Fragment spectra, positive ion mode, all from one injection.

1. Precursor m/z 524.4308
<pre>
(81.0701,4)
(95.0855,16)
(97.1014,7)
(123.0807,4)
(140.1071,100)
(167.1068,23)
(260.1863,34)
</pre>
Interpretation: Ion C31H58NO5+, likely [M+H]+ of C31H57NO5; structure open. Confidence 0.86. tR 11.8 min.
Fragment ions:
81.0701 = C6H9+
95.0855 = C7H11+
97.1014 = C7H13+
123.0807 = C8H11O+
140.1071 = C8H14NO+
167.1068 = C10H15O2+
260.1863 = C13H26NO4+

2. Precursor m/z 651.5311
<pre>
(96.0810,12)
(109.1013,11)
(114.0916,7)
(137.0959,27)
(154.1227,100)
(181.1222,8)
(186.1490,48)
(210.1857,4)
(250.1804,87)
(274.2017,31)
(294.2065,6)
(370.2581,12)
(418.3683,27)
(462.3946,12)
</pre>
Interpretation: Ion formula probably C38H71N2O6+. Confidence 0.54. tR 11.9 min.
Fragment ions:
96.0810 = C6H10N+
109.1013 = C8H13+
114.0916 = C6H12NO+
137.0959 = C9H13O+
154.1227 = C9H16NO+
181.1222 = C11H17O2+
186.1490 = C10H20NO2+
210.1857 = C13H24NO+
250.1804 = C15H24NO2+
274.2017 = C14H28NO4+
294.2065 = C17H28NO3+
370.2581 = C20H36NO5+
418.3683 = C27H48NO2+
462.3946 = C29H52NO3+

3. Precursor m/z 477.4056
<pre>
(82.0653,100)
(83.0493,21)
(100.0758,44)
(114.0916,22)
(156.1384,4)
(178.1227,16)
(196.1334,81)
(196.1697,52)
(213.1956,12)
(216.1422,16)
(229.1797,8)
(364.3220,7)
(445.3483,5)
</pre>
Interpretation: Formula candidates: C29H53N2O3+ (score 0.74, explains 83%). If right, neutral C29H52N2O3, [M+H]+. If C29H53N2O3+: fragments: 364.3220 C23H42NO2+, 229.1797 C13H25O3+, 213.1956 C12H25N2O+, 196.1697 C12H22NO+, 196.1334 C11H18NO2+, 178.1227 C11H16NO+, 156.1384 C9H18NO+, 114.0916 C6H12NO+, 100.0758 C5H10NO+, 83.0493 C5H7O+, 82.0653 C5H8N+. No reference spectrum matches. tR 11.4 min.

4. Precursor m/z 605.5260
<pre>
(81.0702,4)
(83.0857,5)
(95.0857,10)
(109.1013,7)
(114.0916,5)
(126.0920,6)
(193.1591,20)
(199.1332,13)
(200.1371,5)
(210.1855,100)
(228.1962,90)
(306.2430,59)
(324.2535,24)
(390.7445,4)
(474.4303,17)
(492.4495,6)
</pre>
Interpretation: Formula candidates: C37H69N2O4+ (score 0.85, explains 85%). If C37H69N2O4+: fragments: 474.4303 C31H56NO2+, 324.2535 C19H34NO3+, 306.2430 C19H32NO2+, 228.1962 C13H26NO2+, 210.1855 C13H24NO+, 199.1332 C11H19O3+, 193.1591 C13H21O+, 126.0920 C7H12NO+, 114.0916 C6H12NO+, 109.1013 C8H13+, 95.0857 C7H11+, 83.0857 C6H11+, 81.0702 C6H9+. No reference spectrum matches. tR 12.3 min.

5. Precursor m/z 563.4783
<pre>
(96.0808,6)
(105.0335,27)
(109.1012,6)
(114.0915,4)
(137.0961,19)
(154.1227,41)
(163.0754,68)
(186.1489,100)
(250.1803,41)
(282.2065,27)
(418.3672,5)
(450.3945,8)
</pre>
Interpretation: Ion formula probably C34H63N2O4+. Confidence 0.80. tR 12.0 min.
Fragment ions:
96.0808 = C6H10N+
105.0335 = C7H5O+
109.1012 = C8H13+
114.0915 = C6H12NO+
137.0961 = C9H13O+
154.1227 = C9H16NO+
163.0754 = C10H11O2+
186.1489 = C10H20NO2+
250.1803 = C15H24NO2+
282.2065 = C16H28NO3+
418.3672 = C27H48NO2+
450.3945 = C28H52NO3+

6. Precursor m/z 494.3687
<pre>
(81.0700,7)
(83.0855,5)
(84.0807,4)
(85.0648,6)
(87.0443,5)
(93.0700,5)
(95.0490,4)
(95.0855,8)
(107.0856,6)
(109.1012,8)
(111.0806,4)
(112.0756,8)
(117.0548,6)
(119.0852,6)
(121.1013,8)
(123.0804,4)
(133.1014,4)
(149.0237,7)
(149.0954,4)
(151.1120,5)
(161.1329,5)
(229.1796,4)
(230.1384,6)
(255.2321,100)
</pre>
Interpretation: Ion formula probably C25H52NO8+. Confidence 0.54. tR 11.3 min.
Fragment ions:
81.0700 = C6H9+
83.0855 = C6H11+
84.0807 = C5H10N+
85.0648 = C5H9O+
87.0443 = C4H7O2+
93.0700 = C7H9+
95.0490 = C6H7O+
95.0855 = C7H11+
107.0856 = C8H11+
109.1012 = C8H13+
111.0806 = C7H11O+
112.0756 = C6H10NO+
117.0548 = C5H9O3+
119.0852 = C9H11+
123.0804 = C8H11O+
133.1014 = C10H13+
149.0237 = C8H5O3+
149.0954 = C10H13O+
151.1120 = C10H15O+
161.1329 = C12H17+
229.1796 = C13H25O3+
230.1384 = C11H20NO4+
255.2321 = C16H31O2+

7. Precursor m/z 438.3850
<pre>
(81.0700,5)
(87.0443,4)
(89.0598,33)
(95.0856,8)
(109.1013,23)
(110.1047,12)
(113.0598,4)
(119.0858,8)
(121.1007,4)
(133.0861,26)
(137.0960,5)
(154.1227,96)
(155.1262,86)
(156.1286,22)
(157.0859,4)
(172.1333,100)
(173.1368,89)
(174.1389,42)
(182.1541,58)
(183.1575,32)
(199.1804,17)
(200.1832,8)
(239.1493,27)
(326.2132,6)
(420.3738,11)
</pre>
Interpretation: Losses from the precursor: H2O to 420.3738. Fragments with one fitting formula: 172.1333 C9H18NO2+, 154.1227 C9H16NO+, 133.0861 C6H13O3+, 119.0858 C9H11+, 109.1013 C8H13+, 95.0856 C7H11+, 89.0598 C4H9O2+. No formula scored well. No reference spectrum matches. tR 11.5 min.

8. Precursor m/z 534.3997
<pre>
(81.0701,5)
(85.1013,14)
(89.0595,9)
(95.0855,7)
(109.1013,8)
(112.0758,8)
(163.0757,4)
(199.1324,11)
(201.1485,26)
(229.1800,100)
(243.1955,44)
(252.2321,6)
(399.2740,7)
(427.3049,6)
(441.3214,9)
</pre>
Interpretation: Ion formula probably C28H56NO8+. Confidence 0.72. tR 11.3 min.
Fragment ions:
81.0701 = C6H9+
85.1013 = C6H13+
95.0855 = C7H11+
109.1013 = C8H13+
163.0757 = C10H11O2+
199.1324 = C11H19O3+
201.1485 = C11H21O3+
229.1800 = C13H25O3+
243.1955 = C14H27O3+
252.2321 = C16H30NO+
441.3214 = C25H45O6+

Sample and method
Source given for the study: environmental samples
Instrument: Q Exactive
Study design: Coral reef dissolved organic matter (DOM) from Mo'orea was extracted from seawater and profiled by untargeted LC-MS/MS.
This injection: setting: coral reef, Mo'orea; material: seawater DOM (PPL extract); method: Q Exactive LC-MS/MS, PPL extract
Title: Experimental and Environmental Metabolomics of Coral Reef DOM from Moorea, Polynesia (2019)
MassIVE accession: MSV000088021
